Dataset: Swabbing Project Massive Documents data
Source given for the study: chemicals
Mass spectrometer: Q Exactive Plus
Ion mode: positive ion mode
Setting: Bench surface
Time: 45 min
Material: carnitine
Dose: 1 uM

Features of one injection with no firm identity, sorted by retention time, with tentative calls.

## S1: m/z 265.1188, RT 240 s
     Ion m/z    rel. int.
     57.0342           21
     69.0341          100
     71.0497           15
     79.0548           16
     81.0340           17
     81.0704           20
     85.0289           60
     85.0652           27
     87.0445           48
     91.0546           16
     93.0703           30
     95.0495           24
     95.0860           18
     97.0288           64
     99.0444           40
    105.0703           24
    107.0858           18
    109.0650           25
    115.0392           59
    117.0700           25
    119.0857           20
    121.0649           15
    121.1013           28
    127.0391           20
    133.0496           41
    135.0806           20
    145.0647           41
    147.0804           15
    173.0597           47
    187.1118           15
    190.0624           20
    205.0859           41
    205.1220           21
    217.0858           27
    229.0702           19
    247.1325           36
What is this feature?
Likely Phenylacetylglutamine, NC(=O)CCC(NC(=O)Cc1ccccc1)C(=O)O (C13H16N2O4, [M+H]+). Likely class: Carboxylic acids and derivatives. This scan alone may not settle the call. Confidence 0.75.
Annotated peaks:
  205.0859: C12H13O3+ (CH4N2O lost)
  190.0624: C11H10O3+•
  173.0597: C11H9O2+ (C2H8N2O2 lost)
  147.0804: C10H11O+
  145.0647: C10H9O+
  135.0806: C9H11O+
  133.0496: C5H9O4+
  127.0391: C6H7O3+
  121.1013: C9H13+
  121.0649: C8H9O+
  119.0857: C9H11+
  117.0700: C9H9+
  115.0392: C5H7O3+
  109.0650: C7H9O+
  107.0858: C8H11+
  105.0703: C8H9+
  99.0444: C5H7O2+
  97.0288: C5H5O2+
  95.0860: C7H11+
  95.0495: C6H7O+
  93.0703: C7H9+
  91.0546: C7H7+ benzyl/tropylium
  87.0445: C4H7O2+
  85.0652: C5H9O+
  85.0289: C4H5O2+
  81.0704: C6H9+
  81.0340: C5H5O+
  79.0548: C6H7+
  71.0497: C4H7O+
  69.0341: C4H5O+
  57.0342: C3H5O+
Candidates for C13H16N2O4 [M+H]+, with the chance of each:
  Phenylacetylglutamine, NC(=O)CCC(NC(=O)Cc1ccccc1)C(=O)O: 0.75
  2-amino-5-oxo-5-[(2-phenylacetyl)amino]pentanoic acid, NC(CCC(=O)NC(=O)Cc1ccccc1)C(=O)O: 0.03
  something else: 0.22

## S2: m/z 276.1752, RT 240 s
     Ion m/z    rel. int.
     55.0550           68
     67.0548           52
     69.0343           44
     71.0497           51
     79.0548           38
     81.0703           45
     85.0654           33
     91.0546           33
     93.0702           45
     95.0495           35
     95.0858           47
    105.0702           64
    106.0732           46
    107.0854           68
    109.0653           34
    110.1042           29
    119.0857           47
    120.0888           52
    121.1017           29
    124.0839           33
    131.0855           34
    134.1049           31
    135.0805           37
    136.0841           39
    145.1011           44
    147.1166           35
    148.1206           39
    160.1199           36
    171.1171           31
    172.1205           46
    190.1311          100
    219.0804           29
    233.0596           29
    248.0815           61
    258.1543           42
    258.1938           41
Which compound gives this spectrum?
Tentative composition C20H22N+. This scan alone may not settle the call.

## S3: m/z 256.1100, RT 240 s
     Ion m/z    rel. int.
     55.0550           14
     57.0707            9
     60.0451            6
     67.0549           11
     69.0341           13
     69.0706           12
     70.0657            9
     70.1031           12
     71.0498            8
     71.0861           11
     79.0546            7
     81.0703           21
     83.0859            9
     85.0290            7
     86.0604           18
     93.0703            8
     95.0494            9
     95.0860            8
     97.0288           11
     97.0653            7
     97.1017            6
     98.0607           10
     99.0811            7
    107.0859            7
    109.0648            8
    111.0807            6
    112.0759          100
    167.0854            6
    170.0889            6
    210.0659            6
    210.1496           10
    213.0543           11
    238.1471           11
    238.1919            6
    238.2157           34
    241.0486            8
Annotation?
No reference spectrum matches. No confident formula. By mass alone: 107.0859 C8H11+, 99.0811 C6H11O+, 98.0607 C5H8NO+, 97.1017 C7H13+, 95.0860 C7H11+, 93.0703 C7H9+, 86.0604 C4H8NO+, 85.0290 C4H5O2+, 83.0859 C6H11+, 81.0703 C6H9+, 79.0546 C6H7+, 71.0861 C5H11+, 71.0498 C4H7O+, 70.0657 C4H8N+, 69.0706 C5H9+, 69.0341 C4H5O+, 67.0549 C5H7+, 60.0451 C2H6NO+, 57.0707 C4H9+, 55.0550 C4H7+.

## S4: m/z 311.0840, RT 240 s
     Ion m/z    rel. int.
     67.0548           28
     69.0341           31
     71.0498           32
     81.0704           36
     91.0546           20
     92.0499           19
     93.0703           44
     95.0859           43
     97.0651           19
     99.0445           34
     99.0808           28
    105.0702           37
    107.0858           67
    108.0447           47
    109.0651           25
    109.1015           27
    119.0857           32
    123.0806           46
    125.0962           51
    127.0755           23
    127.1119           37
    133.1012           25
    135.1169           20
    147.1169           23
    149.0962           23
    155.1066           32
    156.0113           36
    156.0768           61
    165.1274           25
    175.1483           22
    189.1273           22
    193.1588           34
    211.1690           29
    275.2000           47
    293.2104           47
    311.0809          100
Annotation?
[M+H]+ of C12H14N4O4S; probably Sulfadimethoxine, COc1cc(NS(=O)(=O)c2ccc(N)cc2)nc(OC)n1 or a near isomer. This scan alone may not settle the call. Confidence 0.80.
Annotated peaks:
  311.0809: C12H15N4O4S+ precursor
  189.1273: C11H15N3+•
  165.1274: C9H15N3+•
  156.0768: C6H10N3O2+
  156.0113: C6H6NO2S+
  155.1066: C9H15O2+
  149.0962: C10H13O+
  135.1169: C10H15+
  133.1012: C10H13+
  127.0755: C7H11O2+
  125.0962: C8H13O+
  123.0806: C8H11O+
  119.0857: C9H11+
  109.1015: C8H13+
  109.0651: C7H9O+
  108.0447: C6H6NO+
  107.0858: C8H11+
  105.0702: C8H9+
  99.0808: C6H11O+
  99.0445: C5H7O2+
  97.0651: C6H9O+
  95.0859: C7H11+
  93.0703: C7H9+
  92.0499: C6H6N+
  91.0546: C7H7+
  81.0704: C6H9+
  71.0498: C4H7O+
  69.0341: C4H5O+
  67.0548: C5H7+
Candidates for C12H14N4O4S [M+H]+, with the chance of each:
  Sulfadimethoxine, COc1cc(NS(=O)(=O)c2ccc(N)cc2)nc(OC)n1: 0.35
  Sulfadoxine, COc1ncnc(NS(=O)(=O)c2ccc(N)cc2)c1OC: 0.07
  sulphamoprine, COc1cc(OC)nc(NS(=O)(=O)c2ccc(N)cc2)n1: 0.05
  something else: 0.53

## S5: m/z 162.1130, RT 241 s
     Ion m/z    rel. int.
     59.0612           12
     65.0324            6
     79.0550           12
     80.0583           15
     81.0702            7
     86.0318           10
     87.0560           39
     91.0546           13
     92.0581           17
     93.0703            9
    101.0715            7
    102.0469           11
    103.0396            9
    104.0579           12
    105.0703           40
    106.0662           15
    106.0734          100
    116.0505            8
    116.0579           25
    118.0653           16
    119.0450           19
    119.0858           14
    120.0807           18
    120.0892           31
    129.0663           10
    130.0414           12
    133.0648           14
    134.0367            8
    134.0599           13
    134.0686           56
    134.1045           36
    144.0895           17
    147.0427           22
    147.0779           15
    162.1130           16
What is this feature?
Tentative composition C7H16NO3+. This scan alone may not settle the call. Much of the strong signal is not assigned to this ion.

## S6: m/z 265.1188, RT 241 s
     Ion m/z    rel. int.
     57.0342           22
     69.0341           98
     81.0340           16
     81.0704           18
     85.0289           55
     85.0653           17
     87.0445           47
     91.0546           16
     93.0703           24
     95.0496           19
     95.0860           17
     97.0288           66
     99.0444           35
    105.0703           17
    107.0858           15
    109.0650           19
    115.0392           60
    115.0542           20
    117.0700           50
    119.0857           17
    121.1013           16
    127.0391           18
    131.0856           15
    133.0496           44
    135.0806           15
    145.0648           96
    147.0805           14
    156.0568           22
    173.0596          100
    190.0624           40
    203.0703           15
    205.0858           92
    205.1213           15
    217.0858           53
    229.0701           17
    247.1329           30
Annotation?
Tentative composition C13H17N2O4+. Confidence 0.60.
Annotated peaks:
  205.0858: C12H13O3+ (CH4N2O lost)
  203.0703: C12H11O3+ (CH6N2O lost)
  190.0624: C11H10O3+•
  173.0596: C11H9O2+ (C2H8N2O2 lost)
  156.0568: C11H8O+•
  147.0805: C10H11O+
  145.0648: C10H9O+
  135.0806: C9H11O+
  133.0496: C5H9O4+
  131.0856: C10H11+
  127.0391: C6H7O3+
  121.1013: C9H13+
  119.0857: C9H11+
  117.0700: C9H9+
  115.0542: C9H7+
  115.0392: C5H7O3+
  109.0650: C7H9O+
  107.0858: C8H11+
  105.0703: C8H9+
  99.0444: C5H7O2+
  97.0288: C5H5O2+
  95.0860: C7H11+
  95.0496: C6H7O+
  93.0703: C7H9+
  91.0546: C7H7+
  87.0445: C4H7O2+
  85.0653: C5H9O+
  85.0289: C4H5O2+
  81.0704: C6H9+
  81.0340: C5H5O+
  69.0341: C4H5O+
  57.0342: C3H5O+

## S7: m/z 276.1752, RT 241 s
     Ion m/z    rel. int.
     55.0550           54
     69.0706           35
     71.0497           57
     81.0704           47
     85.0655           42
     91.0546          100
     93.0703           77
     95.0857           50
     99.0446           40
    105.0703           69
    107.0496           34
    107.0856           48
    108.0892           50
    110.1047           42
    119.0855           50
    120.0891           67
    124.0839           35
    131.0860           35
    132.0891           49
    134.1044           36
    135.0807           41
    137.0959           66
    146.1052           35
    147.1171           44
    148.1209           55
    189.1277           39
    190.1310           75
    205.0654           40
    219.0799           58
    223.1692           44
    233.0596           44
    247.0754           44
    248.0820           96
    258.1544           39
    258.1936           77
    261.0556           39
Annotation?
Tentative composition C20H22N+. This scan alone may not settle the call.

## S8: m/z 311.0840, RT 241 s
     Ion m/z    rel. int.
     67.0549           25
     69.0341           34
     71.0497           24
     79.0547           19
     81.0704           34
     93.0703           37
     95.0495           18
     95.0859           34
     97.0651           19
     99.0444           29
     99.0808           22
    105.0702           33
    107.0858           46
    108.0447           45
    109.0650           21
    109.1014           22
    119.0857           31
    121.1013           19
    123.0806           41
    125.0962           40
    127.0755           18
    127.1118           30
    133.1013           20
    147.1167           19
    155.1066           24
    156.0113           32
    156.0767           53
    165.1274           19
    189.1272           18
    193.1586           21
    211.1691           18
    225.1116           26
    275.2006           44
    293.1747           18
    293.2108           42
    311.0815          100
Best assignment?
[M+H]+ of C12H14N4O4S; probably Sulfadimethoxine, COc1cc(NS(=O)(=O)c2ccc(N)cc2)nc(OC)n1 or a near isomer. Likely class: Benzene and substituted derivatives. This scan alone may not settle the call. Confidence 0.84.
Annotated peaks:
  311.0815: C12H15N4O4S+ precursor
  225.1116: C10H15N3O3+•
  189.1272: C11H15N3+•
  165.1274: C9H15N3+•
  156.0767: C6H10N3O2+
  156.0113: C6H6NO2S+
  155.1066: C9H15O2+
  133.1013: C10H13+
  127.0755: C7H11O2+
  125.0962: C8H13O+
  123.0806: C8H11O+
  121.1013: C9H13+
  119.0857: C9H11+
  109.1014: C8H13+
  109.0650: C7H9O+
  108.0447: C6H6NO+
  107.0858: C8H11+
  105.0702: C8H9+
  99.0808: C6H11O+
  99.0444: C5H7O2+
  97.0651: C6H9O+
  95.0859: C7H11+
  95.0495: C6H7O+
  93.0703: C7H9+
  81.0704: C6H9+
  79.0547: C6H7+
  71.0497: C4H7O+
  69.0341: C4H5O+
  67.0549: C5H7+
Candidates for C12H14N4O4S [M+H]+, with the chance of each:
  Sulfadimethoxine, COc1cc(NS(=O)(=O)c2ccc(N)cc2)nc(OC)n1: 0.35
  Sulfadoxine, COc1ncnc(NS(=O)(=O)c2ccc(N)cc2)c1OC: 0.07
  sulphamoprine, COc1cc(OC)nc(NS(=O)(=O)c2ccc(N)cc2)n1: 0.05
  something else: 0.53

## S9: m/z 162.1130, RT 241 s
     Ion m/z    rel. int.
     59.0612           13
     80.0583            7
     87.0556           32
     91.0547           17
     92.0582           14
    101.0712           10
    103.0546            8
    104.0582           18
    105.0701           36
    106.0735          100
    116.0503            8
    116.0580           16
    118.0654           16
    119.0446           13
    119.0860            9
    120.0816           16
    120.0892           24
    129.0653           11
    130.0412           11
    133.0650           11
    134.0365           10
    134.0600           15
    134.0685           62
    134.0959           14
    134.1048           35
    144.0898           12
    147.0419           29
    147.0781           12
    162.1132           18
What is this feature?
Tentative composition C7H16NO3+. This scan alone may not settle the call. Much of the strong signal is not assigned to this ion.

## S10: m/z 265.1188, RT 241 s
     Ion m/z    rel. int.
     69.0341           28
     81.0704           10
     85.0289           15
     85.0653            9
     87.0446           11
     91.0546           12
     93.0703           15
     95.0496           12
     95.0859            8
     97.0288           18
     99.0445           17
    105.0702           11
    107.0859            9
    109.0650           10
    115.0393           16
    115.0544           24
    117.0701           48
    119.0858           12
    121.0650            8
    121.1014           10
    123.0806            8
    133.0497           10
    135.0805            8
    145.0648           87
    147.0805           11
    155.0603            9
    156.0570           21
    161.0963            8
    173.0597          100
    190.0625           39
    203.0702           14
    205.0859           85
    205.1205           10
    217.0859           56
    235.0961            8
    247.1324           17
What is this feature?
Tentative composition C13H17N2O4+. Confidence 0.60.
Annotated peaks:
  205.0859: C12H13O3+ (CH4N2O lost)
  203.0702: C12H11O3+ (CH6N2O lost)
  190.0625: C11H10O3+•
  173.0597: C11H9O2+ (C2H8N2O2 lost)
  161.0963: C11H13O+
  156.0570: C11H8O+•
  155.0603: C10H7N2+
  147.0805: C10H11O+
  145.0648: C10H9O+
  135.0805: C9H11O+
  133.0497: C5H9O4+
  123.0806: C8H11O+
  121.1014: C9H13+
  121.0650: C8H9O+
  119.0858: C9H11+
  117.0701: C9H9+
  115.0544: C9H7+
  115.0393: C5H7O3+
  109.0650: C7H9O+
  107.0859: C8H11+
  105.0702: C8H9+
  99.0445: C5H7O2+
  97.0288: C5H5O2+
  95.0859: C7H11+
  95.0496: C6H7O+
  93.0703: C7H9+
  91.0546: C7H7+
  87.0446: C4H7O2+
  85.0653: C5H9O+
  85.0289: C4H5O2+
  81.0704: C6H9+
  69.0341: C4H5O+

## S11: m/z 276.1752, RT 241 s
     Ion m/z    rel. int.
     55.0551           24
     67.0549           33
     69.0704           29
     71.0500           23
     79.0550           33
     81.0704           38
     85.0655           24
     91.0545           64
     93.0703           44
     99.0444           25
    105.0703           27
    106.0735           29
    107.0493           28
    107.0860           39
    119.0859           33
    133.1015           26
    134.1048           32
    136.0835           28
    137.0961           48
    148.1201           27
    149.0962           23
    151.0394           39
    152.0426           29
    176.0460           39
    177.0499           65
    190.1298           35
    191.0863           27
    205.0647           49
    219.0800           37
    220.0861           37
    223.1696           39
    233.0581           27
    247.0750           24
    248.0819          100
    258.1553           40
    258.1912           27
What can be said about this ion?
Tentative composition C20H22N+. This scan alone may not settle the call.

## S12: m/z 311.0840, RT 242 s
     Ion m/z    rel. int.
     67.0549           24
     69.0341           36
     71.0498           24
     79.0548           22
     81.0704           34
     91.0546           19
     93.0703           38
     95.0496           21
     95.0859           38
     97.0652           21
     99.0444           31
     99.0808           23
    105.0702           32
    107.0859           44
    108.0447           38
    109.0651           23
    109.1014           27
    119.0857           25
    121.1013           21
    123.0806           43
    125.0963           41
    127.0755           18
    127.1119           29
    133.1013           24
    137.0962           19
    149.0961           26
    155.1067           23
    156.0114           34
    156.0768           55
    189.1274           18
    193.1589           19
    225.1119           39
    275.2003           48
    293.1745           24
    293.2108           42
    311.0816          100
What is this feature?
[M+H]+ of C12H14N4O4S; probably Sulfadimethoxine, COc1cc(NS(=O)(=O)c2ccc(N)cc2)nc(OC)n1 or a near isomer. Likely class: Benzene and substituted derivatives. This scan alone may not settle the call. Confidence 0.84.
Annotated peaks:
  311.0816: C12H15N4O4S+ precursor
  225.1119: C10H15N3O3+•
  189.1274: C11H15N3+•
  156.0768: C6H10N3O2+
  156.0114: C6H6NO2S+
  155.1067: C9H15O2+
  149.0961: C10H13O+
  137.0962: C9H13O+
  133.1013: C10H13+
  127.0755: C7H11O2+
  125.0963: C8H13O+
  123.0806: C8H11O+
  121.1013: C9H13+
  119.0857: C9H11+
  109.1014: C8H13+
  109.0651: C7H9O+
  108.0447: C6H6NO+
  107.0859: C8H11+
  105.0702: C8H9+
  99.0808: C6H11O+
  99.0444: C5H7O2+
  97.0652: C6H9O+
  95.0859: C7H11+
  95.0496: C6H7O+
  93.0703: C7H9+
  91.0546: C7H7+
  81.0704: C6H9+
  79.0548: C6H7+
  71.0498: C4H7O+
  69.0341: C4H5O+
  67.0549: C5H7+
Candidates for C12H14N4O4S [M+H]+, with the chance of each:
  Sulfadimethoxine, COc1cc(NS(=O)(=O)c2ccc(N)cc2)nc(OC)n1: 0.35
  Sulfadoxine, COc1ncnc(NS(=O)(=O)c2ccc(N)cc2)c1OC: 0.07
  sulphamoprine, COc1cc(OC)nc(NS(=O)(=O)c2ccc(N)cc2)n1: 0.05
  something else: 0.53

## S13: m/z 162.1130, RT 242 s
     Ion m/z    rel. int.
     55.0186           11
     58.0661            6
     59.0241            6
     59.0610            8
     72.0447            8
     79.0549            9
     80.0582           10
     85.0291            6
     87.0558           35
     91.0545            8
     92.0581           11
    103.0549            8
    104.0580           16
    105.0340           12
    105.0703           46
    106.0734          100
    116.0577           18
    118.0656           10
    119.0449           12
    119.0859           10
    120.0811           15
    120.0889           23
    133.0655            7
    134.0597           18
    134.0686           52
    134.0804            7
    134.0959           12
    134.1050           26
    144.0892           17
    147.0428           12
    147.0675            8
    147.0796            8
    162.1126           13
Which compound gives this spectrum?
Tentative composition C7H16NO3+. This scan alone may not settle the call. Much of the strong signal is not assigned to this ion.

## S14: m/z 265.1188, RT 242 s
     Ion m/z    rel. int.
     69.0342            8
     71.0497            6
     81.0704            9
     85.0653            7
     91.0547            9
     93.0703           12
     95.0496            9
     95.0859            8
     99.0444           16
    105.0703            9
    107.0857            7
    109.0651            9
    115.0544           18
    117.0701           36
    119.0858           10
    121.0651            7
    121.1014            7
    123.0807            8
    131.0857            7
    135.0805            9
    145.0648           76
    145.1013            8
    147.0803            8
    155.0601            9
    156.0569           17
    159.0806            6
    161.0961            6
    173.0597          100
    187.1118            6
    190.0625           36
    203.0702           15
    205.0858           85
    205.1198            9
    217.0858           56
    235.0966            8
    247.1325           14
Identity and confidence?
Ion C13H17N2O4+, likely [M+H]+ of C13H16N2O4; structure open. Confidence 0.74.
Annotated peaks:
  205.0858: C12H13O3+ (CH4N2O lost)
  203.0702: C12H11O3+ (CH6N2O lost)
  190.0625: C11H10O3+•
  173.0597: C11H9O2+ (C2H8N2O2 lost)
  161.0961: C11H13O+
  159.0806: C11H11O+
  156.0569: C11H8O+•
  155.0601: C10H7N2+
  147.0803: C10H11O+
  145.1013: C11H13+
  145.0648: C10H9O+
  135.0805: C9H11O+
  131.0857: C10H11+
  123.0807: C8H11O+
  121.1014: C9H13+
  121.0651: C8H9O+
  119.0858: C9H11+
  117.0701: C9H9+
  115.0544: C9H7+
  109.0651: C7H9O+
  107.0857: C8H11+
  105.0703: C8H9+
  99.0444: C5H7O2+
  95.0859: C7H11+
  95.0496: C6H7O+
  93.0703: C7H9+
  91.0547: C7H7+
  85.0653: C5H9O+
  81.0704: C6H9+
  71.0497: C4H7O+
  69.0342: C4H5O+

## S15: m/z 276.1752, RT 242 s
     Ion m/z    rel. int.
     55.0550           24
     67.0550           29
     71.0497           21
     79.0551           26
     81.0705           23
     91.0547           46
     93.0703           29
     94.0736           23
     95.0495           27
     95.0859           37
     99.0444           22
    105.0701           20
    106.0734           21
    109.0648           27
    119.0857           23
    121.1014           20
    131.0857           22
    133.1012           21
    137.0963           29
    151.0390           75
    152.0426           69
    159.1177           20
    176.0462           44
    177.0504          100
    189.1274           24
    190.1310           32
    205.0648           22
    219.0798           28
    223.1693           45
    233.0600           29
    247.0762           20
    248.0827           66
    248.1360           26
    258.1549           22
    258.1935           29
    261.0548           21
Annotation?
Tentative composition C20H22N+. This scan alone may not settle the call.

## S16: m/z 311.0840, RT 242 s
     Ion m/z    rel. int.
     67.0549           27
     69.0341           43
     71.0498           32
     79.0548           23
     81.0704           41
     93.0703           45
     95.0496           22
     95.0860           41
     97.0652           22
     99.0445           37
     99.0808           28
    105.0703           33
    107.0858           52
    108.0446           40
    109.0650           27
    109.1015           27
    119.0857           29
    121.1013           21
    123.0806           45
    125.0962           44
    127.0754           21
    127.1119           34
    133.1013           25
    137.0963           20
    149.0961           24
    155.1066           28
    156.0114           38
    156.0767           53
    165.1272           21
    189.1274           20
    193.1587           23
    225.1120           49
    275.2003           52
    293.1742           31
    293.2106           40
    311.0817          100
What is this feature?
[M+H]+ of C12H14N4O4S; probably Sulfadimethoxine, COc1cc(NS(=O)(=O)c2ccc(N)cc2)nc(OC)n1 or a near isomer. This scan alone may not settle the call. Confidence 0.83.
Annotated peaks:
  311.0817: C12H15N4O4S+ precursor
  225.1120: C10H15N3O3+•
  189.1274: C11H15N3+•
  165.1272: C9H15N3+•
  156.0767: C6H10N3O2+
  156.0114: C6H6NO2S+
  155.1066: C9H15O2+
  149.0961: C10H13O+
  137.0963: C9H13O+
  133.1013: C10H13+
  127.0754: C7H11O2+
  125.0962: C8H13O+
  123.0806: C8H11O+
  121.1013: C9H13+
  119.0857: C9H11+
  109.1015: C8H13+
  109.0650: C7H9O+
  108.0446: C6H6NO+
  107.0858: C8H11+
  105.0703: C8H9+
  99.0808: C6H11O+
  99.0445: C5H7O2+
  97.0652: C6H9O+
  95.0860: C7H11+
  95.0496: C6H7O+
  93.0703: C7H9+
  81.0704: C6H9+
  79.0548: C6H7+
  71.0498: C4H7O+
  69.0341: C4H5O+
  67.0549: C5H7+
Candidates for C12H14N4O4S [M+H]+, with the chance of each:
  Sulfadimethoxine, COc1cc(NS(=O)(=O)c2ccc(N)cc2)nc(OC)n1: 0.35
  Sulfadoxine, COc1ncnc(NS(=O)(=O)c2ccc(N)cc2)c1OC: 0.07
  sulphamoprine, COc1cc(OC)nc(NS(=O)(=O)c2ccc(N)cc2)n1: 0.05
  something else: 0.53
